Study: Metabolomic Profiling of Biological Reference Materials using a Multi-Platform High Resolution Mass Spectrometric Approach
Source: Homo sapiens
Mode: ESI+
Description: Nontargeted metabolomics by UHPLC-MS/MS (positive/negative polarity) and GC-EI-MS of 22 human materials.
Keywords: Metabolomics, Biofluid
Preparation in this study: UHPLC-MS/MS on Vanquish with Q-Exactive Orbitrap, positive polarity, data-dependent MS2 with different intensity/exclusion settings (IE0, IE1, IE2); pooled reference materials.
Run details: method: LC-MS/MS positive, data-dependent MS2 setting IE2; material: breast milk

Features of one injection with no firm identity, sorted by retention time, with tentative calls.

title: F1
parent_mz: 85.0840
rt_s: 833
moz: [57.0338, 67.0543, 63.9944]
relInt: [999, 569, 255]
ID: Ion formula C5H10N+; adduct and structure open. What was isolated is the M+1 isotope of that ion.

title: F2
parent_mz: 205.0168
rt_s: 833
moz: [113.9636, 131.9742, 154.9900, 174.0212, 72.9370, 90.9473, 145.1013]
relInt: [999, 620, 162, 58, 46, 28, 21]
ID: Likely inorganic or metal-containing ion. Confidence 0.80.

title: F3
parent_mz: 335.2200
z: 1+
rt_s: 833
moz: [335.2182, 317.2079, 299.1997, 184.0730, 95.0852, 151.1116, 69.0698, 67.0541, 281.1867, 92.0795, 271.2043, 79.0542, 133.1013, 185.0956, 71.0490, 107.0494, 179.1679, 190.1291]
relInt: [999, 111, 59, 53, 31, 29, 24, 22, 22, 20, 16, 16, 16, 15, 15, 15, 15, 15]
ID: Losses from the precursor: 2 H2O to 299.1997, CH2O2 + H2O to 271.2043. By mass alone: 151.1116 C10H15O+, 133.1013 C10H13+, 107.0494 C7H7O+, 95.0852 C7H11+, 79.0542 C6H7+, 71.0490 C4H7O+, 69.0698 C5H9+, 67.0541 C5H7+. Formula: undetermined. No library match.
